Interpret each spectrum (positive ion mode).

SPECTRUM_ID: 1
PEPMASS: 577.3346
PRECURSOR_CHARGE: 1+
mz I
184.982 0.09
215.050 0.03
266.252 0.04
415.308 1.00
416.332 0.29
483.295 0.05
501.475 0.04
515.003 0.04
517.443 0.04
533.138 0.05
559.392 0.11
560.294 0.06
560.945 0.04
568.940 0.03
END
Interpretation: Ion formula C30H50NaO9+; adduct and structure open. A better scan would help confirm this. RT 527 s.

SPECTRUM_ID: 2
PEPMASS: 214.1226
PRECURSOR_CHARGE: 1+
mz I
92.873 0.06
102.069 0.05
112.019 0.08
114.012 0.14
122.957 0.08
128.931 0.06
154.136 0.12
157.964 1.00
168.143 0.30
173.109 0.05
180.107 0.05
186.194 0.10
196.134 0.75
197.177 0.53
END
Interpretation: Ion formula C14H16NO+; adduct and structure open. A better scan would help confirm this. Much of the strong signal is not assigned to this ion. RT 531 s.

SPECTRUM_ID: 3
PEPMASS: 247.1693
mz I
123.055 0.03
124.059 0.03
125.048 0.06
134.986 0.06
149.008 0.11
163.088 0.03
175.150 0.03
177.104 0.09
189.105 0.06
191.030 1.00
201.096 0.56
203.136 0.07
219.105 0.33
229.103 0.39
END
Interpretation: Ion formula C16H23O2+; adduct and structure open. A better scan would help confirm this. Much of the strong signal is not assigned to this ion. RT 535 s.

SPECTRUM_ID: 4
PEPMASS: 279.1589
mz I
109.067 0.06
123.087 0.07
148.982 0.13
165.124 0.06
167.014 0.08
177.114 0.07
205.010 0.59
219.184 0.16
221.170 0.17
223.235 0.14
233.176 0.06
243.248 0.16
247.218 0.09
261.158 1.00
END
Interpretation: Ion formula C16H23O4+; adduct and structure open. A better scan would help confirm this. Much of the strong signal is not assigned to this ion. RT 538 s.

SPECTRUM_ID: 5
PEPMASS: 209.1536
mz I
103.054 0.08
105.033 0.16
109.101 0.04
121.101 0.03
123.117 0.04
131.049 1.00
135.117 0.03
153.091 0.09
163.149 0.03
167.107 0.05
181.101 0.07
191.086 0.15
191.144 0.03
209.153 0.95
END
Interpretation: Likely formula C13H20O2 ([M+H]+, ion C13H21O2+). RT 539 s.

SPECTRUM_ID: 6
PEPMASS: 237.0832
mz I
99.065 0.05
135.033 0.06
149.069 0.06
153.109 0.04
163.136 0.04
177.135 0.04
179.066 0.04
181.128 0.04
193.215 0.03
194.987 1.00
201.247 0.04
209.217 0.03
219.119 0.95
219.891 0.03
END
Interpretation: Probably not a sample metabolite as such: calcium adduct ion, CaC8H21O3S+. A better scan would help confirm this. RT 545 s.

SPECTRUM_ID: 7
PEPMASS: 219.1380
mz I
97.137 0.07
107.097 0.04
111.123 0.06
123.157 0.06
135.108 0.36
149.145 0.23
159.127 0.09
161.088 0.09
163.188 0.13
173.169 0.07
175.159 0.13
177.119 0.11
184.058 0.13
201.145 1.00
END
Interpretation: Best ion formula, uncertain: C14H19O2+. A better scan would help confirm this. Much of the strong signal is not assigned to this ion. RT 547 s.

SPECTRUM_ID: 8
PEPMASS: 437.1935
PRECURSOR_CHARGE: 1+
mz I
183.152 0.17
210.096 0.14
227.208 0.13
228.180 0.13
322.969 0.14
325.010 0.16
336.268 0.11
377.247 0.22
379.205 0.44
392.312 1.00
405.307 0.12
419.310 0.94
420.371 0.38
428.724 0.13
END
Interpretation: Best ion formula, uncertain: C24H30NaO6+. A better scan would help confirm this. Much of the strong signal is not assigned to this ion. RT 548 s.

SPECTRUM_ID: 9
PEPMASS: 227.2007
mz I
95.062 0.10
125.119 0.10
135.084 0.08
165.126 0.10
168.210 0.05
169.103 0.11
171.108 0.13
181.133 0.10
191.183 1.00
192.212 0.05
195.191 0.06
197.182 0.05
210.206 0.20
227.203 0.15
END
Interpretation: Ion formula C14H27O2+; adduct and structure open. A better scan would help confirm this. RT 549 s.

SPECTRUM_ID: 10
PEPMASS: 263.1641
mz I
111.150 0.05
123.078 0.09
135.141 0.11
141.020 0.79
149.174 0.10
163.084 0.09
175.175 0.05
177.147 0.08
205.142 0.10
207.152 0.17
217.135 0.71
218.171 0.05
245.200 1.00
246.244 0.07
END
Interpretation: Ion formula C16H23O3+; adduct and structure open. A better scan would help confirm this. Much of the strong signal is not assigned to this ion. RT 551 s.

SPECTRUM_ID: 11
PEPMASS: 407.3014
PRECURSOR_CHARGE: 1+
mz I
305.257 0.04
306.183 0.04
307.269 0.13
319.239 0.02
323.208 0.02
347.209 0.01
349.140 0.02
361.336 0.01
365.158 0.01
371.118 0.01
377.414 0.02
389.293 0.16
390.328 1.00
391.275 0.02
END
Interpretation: Best ion formula, uncertain: C22H39N4O3+. A better scan would help confirm this. Much of the strong signal is not assigned to this ion. RT 557 s.

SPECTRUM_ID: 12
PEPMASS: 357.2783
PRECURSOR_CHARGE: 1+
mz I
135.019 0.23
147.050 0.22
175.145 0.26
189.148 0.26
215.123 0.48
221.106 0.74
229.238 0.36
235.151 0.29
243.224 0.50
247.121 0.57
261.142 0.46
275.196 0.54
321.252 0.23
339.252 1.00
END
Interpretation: Best ion formula, uncertain: C24H37O2+. A better scan would help confirm this. Much of the strong signal is not assigned to this ion. RT 559 s.

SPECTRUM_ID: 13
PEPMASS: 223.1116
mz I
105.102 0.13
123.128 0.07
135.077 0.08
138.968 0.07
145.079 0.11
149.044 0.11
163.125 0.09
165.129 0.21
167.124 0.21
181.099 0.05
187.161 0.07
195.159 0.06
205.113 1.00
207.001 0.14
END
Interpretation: Ion formula C16H15O+; adduct and structure open. A better scan would help confirm this. Much of the strong signal is not assigned to this ion. RT 566 s.

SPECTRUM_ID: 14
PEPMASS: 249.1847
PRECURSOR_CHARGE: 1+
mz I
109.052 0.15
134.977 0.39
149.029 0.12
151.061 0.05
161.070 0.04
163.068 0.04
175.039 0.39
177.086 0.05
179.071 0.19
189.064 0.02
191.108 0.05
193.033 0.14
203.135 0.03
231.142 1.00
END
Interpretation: Ion formula C16H25O2+; adduct and structure open. A better scan would help confirm this. Much of the strong signal is not assigned to this ion. RT 571 s.

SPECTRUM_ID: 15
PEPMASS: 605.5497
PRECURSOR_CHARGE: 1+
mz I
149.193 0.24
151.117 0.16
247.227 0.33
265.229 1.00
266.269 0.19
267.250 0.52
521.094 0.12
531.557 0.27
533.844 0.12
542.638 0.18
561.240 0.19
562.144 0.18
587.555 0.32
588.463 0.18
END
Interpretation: Best ion formula, uncertain: C39H73O4+. RT 572 s.

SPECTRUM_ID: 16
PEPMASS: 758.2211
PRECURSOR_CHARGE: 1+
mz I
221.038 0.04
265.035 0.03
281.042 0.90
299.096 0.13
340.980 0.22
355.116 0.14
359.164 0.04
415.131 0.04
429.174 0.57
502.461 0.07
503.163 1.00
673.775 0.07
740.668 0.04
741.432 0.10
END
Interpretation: Reads as siloxane background ion. A better scan would help confirm this. RT 573 s.

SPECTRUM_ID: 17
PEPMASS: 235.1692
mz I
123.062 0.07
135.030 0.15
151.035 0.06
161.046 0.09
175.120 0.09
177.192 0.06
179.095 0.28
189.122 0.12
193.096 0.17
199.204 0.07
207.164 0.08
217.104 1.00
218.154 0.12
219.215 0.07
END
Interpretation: Best ion formula, uncertain: C15H23O2+. A better scan would help confirm this. Much of the strong signal is not assigned to this ion. RT 574 s.

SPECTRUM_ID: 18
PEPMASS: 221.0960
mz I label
105.033 0.06 C7H5O+
115.054 0.06 C9H7+
118.984 0.02
135.081 0.02
143.049 0.06 C10H7O+
149.060 0.02
151.076 0.02
165.055 0.02
165.091 0.04
193.101 0.14 C15H13+
203.085 0.03 C16H11+
203.143 0.02
203.180 0.02
221.096 1.00 precursor
END
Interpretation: Likely formula C16H12O ([M+H]+, ion C16H13O+). RT 575 s.
Candidates for C16H12O [M+H]+, with the chance of each: 2,5-diphenylfuran, c1ccc(-c2ccc(-c3ccccc3)o2)cc1, p=0.11; other, p=0.89

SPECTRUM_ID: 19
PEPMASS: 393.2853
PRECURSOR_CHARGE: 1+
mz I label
95.085 0.03
128.954 0.06
168.147 0.03
190.784 0.03
208.117 0.03
237.282 0.03
308.196 0.09 C16H26N3O3+
309.200 0.29
311.128 0.07
375.247 0.17
376.259 1.00 C21H34N3O3+
END
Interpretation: Best ion formula, uncertain: C21H37N4O3+. RT 580 s.
Candidates for C21H33N3O3 [M+NH4]+, with the chance of each: CC(C)(C)C(=O)Nc1cc(NC(=O)C(C)(C)C)cc(NC(=O)C(C)(C)C)c1, p=0.35; N-[3,5-bis(3-methylbutanoylamino)phenyl]-3-methylbutanamide, CC(C)CC(=O)Nc1cc(NC(=O)CC(C)C)cc(NC(=O)CC(C)C)c1, p=0.18; other, p=0.47

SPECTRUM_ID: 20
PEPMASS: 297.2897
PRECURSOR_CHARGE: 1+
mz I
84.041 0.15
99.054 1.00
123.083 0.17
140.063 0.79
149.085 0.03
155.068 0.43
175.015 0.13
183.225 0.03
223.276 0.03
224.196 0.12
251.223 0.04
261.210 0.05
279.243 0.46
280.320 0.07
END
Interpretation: Ion formula C18H37N2O+; adduct and structure open. A better scan would help confirm this. RT 582 s.

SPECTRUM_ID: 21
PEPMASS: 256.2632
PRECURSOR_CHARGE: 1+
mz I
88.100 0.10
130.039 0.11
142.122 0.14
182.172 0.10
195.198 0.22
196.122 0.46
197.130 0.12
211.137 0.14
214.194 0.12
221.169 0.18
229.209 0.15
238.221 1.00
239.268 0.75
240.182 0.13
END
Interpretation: Best ion formula, uncertain: C16H34NO+. Much of the strong signal is not assigned to this ion. RT 585 s.

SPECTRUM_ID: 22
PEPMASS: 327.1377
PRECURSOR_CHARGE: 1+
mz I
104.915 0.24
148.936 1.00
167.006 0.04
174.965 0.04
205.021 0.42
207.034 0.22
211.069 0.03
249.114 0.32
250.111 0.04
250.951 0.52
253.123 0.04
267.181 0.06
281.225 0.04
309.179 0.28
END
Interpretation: Best ion formula, uncertain: C23H19O2+. A better scan would help confirm this. Much of the strong signal is not assigned to this ion. RT 586 s.

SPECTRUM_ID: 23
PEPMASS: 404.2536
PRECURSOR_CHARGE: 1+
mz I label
203.053 0.03
229.808 0.02
245.252 0.03
287.789 0.03
289.715 0.03
292.202 0.15 C16H26N3O2+
302.186 0.11 C17H24N3O2+
320.195 0.09
335.866 0.03
341.761 0.03
341.774 0.03
347.070 0.24
376.259 1.00 C21H34N3O3+
404.251 0.14 precursor
END
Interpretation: Best ion formula, uncertain: C22H34N3O4+. RT 590 s.

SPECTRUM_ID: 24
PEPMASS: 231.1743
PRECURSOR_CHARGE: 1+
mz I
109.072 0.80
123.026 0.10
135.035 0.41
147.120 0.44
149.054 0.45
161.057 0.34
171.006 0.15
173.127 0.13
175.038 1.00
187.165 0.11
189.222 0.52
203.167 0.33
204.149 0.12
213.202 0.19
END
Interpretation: Ion formula C16H23O+; adduct and structure open. A better scan would help confirm this. Much of the strong signal is not assigned to this ion. RT 593 s.

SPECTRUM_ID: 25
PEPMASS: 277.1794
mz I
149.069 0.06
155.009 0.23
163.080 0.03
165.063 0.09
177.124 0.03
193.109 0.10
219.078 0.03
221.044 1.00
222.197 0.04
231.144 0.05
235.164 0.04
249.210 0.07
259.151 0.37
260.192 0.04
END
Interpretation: Ion formula C17H25O3+; adduct and structure open. A better scan would help confirm this. Much of the strong signal is not assigned to this ion. RT 594 s.

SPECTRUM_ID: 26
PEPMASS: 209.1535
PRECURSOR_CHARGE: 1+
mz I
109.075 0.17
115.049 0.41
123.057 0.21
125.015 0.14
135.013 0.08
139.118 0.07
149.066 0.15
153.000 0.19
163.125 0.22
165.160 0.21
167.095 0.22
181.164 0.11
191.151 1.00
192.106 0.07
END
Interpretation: Best ion formula, uncertain: C13H21O2+. Much of the strong signal is not assigned to this ion. RT 599 s.

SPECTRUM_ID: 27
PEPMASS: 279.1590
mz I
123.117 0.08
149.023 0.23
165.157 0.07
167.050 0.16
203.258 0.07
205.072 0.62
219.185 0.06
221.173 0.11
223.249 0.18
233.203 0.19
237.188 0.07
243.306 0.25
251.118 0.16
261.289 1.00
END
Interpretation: Likely formula C16H22O4 ([M+H]+, ion C16H23O4+). Much of the strong signal is not assigned to this ion. RT 602 s.

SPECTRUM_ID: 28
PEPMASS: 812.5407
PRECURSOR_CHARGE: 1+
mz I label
207.914 0.34
454.369 0.03
528.225 0.01
548.460 0.01
605.597 0.32
606.412 0.04
613.863 0.02
627.609 1.00 C43H79O2+
628.490 0.02
645.636 0.02
714.624 0.09
715.764 0.05
725.668 0.31
794.455 0.02
END
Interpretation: Best ion formula, uncertain: C44H79NO10P+. A better scan would help confirm this. RT 603 s.

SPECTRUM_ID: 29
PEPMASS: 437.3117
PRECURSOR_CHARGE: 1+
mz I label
98.983 0.01
128.954 0.01
210.185 0.03
227.212 0.01
308.197 0.77 C16H26N3O3+
374.243 0.48 C21H32N3O3+
392.254 1.00 C21H34N3O4+
END
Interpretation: Best ion formula, uncertain: C23H41N4O4+. RT 605 s.

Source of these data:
Source: Homo sapiens
Instrument: LTQ Orbitrap Velos
Study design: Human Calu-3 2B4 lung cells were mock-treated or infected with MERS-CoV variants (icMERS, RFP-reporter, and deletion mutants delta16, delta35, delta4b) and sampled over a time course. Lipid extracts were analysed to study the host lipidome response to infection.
Run details: treatment: MERS-CoV delta4b mutant infection; material: Calu-3 2B4 cells; method: lipidomics, positive mode; time: 0 hours
Dataset: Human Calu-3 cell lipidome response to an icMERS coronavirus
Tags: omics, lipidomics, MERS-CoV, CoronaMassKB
